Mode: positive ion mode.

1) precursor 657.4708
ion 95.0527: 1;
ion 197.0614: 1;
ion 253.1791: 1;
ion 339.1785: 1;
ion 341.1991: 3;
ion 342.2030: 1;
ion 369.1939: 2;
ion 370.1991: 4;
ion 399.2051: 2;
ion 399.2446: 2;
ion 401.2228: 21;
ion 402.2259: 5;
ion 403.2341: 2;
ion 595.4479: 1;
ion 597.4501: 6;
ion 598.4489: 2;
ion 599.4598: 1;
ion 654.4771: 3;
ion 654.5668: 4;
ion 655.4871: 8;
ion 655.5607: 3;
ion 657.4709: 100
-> Tentative composition C38H66NaO7+. This scan alone may not settle the call. RT 610 s.

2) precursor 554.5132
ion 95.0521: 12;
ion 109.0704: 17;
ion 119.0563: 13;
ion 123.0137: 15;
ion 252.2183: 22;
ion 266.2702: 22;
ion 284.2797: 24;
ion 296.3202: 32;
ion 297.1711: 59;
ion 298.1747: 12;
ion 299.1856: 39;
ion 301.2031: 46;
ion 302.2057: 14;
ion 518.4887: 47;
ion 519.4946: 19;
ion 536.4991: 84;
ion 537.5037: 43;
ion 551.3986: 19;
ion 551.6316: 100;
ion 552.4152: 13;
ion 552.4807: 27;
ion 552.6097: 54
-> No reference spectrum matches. Formula: undetermined. RT 614 s.

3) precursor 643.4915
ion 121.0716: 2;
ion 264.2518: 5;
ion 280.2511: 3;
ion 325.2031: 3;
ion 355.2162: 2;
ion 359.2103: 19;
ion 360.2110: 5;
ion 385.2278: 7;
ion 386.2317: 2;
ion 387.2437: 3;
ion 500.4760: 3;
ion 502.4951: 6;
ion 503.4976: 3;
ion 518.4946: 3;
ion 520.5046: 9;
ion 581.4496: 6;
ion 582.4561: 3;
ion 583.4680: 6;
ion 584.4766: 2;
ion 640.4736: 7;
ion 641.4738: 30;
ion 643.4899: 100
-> Tentative composition C38H68NaO6+. This scan alone may not settle the call. RT 618 s.

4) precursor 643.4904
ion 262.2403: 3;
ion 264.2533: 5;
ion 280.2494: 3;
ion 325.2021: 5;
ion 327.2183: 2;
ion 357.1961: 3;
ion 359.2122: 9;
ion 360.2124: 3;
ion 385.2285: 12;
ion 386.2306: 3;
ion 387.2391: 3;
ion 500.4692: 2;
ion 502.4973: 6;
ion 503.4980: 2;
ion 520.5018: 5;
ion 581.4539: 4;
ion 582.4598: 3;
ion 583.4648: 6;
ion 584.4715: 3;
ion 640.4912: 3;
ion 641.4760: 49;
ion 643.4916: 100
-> Tentative composition C38H68NaO6+. This scan alone may not settle the call. RT 619 s.

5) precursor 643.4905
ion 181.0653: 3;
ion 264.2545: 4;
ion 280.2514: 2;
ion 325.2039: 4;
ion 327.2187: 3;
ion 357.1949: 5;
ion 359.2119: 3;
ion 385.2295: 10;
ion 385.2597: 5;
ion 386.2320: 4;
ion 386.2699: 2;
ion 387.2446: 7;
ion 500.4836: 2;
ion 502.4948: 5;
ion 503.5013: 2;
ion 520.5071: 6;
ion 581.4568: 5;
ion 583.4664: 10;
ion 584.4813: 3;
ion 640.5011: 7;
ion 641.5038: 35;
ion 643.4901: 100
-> Tentative composition C38H68NaO6+. This scan alone may not settle the call. RT 622 s.

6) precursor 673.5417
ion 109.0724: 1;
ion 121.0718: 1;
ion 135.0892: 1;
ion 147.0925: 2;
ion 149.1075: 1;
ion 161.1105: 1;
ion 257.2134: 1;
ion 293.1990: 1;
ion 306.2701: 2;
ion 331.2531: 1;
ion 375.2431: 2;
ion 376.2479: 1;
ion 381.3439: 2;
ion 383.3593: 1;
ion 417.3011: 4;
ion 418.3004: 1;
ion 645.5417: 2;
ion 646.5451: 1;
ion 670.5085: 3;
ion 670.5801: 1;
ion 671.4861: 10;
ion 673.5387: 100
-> Tentative composition C42H73O6+. This scan alone may not settle the call. RT 628 s.

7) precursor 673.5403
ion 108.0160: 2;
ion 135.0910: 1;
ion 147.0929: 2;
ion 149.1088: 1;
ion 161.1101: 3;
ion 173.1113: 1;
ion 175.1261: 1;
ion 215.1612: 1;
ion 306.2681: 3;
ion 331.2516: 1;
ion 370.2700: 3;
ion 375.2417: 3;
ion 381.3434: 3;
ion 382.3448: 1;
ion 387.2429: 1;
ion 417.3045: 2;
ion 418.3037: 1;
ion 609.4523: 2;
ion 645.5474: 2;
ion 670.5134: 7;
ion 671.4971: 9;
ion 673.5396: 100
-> Tentative composition C42H73O6+. This scan alone may not settle the call. RT 630 s.

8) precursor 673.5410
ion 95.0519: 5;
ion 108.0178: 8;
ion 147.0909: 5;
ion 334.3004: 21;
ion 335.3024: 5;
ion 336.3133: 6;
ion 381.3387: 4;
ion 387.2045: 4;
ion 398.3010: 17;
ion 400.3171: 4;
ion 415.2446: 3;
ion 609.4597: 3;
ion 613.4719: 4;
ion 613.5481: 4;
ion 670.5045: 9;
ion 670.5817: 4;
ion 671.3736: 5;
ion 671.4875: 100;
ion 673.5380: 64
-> Tentative composition C42H73O6+. This scan alone may not settle the call. RT 633 s.

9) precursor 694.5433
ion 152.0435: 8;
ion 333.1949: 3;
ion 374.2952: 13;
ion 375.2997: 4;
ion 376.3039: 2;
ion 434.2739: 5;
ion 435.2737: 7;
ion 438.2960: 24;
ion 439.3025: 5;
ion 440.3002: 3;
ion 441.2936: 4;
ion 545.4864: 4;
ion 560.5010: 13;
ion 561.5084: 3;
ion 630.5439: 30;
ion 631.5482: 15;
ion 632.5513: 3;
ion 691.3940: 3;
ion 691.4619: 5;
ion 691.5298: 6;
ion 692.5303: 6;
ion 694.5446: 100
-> Likely inorganic or metal-containing ion. This scan alone may not settle the call. RT 635 s.

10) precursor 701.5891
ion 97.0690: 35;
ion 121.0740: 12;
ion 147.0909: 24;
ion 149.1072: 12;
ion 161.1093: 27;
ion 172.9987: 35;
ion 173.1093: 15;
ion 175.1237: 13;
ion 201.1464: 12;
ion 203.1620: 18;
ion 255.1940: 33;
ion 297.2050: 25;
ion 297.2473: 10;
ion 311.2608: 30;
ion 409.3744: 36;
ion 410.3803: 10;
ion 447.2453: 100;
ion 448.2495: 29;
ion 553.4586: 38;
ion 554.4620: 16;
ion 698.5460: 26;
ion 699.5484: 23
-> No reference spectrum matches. Formula: undetermined. Fragments with one fitting formula: 149.1072 C9H13N2+. RT 635 s.

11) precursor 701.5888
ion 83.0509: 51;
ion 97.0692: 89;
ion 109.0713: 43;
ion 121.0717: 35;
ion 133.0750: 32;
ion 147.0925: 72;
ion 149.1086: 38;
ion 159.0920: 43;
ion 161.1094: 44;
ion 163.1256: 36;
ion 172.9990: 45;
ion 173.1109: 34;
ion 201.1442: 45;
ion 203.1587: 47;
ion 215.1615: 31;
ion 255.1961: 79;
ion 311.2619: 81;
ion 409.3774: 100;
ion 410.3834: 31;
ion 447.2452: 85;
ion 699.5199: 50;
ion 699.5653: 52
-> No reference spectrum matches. Formula: undetermined. RT 636 s.

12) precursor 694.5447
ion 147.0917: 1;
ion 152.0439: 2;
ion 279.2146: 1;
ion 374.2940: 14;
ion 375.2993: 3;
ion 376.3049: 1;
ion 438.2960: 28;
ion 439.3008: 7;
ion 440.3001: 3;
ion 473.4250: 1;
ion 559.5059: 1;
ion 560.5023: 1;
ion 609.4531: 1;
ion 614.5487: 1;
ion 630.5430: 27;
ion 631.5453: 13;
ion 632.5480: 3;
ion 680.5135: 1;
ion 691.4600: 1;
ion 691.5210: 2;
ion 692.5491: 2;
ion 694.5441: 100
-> Likely inorganic or metal-containing ion. This scan alone may not settle the call. RT 638 s.

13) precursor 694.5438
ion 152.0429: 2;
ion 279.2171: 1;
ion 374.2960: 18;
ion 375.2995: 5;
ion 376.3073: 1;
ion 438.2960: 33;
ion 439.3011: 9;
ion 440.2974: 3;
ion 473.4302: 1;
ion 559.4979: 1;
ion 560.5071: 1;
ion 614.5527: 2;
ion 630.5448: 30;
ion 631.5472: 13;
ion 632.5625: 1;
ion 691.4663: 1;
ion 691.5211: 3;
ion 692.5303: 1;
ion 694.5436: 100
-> Likely inorganic or metal-containing ion. This scan alone may not settle the call. RT 639 s.

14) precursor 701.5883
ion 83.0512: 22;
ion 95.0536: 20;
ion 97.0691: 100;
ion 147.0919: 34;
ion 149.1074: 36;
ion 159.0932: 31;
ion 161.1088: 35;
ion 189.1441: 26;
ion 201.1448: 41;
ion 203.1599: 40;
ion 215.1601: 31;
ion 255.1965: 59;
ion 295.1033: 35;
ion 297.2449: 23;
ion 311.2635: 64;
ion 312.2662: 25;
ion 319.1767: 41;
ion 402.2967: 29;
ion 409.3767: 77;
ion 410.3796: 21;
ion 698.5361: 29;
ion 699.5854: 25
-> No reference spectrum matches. Formula: undetermined. Fragments with one fitting formula: 149.1074 C9H13N2+. RT 639 s.

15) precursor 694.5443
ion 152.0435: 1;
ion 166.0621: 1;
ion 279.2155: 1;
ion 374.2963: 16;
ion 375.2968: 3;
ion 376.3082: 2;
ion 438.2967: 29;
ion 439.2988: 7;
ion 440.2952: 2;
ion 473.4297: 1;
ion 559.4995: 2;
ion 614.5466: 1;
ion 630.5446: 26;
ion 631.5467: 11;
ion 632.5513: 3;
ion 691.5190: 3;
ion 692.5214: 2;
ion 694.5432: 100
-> Likely inorganic or metal-containing ion. This scan alone may not settle the call. RT 641 s.

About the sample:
Species: Sarcophyton glaucum
MS platform: maXis
Study design: Soft coral Sarcophyton colonies were collected at many reef sites and extracted for untargeted LC-MS/MS metabolomics. The design allows comparison of chemistry between two species and between genetic clades of S. glaucum.
Material: soft coral tissue, dried
Extract: dichloromethane-methanol (1:1)
Genotype: clade F
Method: C18 reverse phase, ESI positive, maXis
Latitude and longitude as deposited: 7.18 N, 134.36 E
Data set: Sarcophyton coral samples from Palau
Accession: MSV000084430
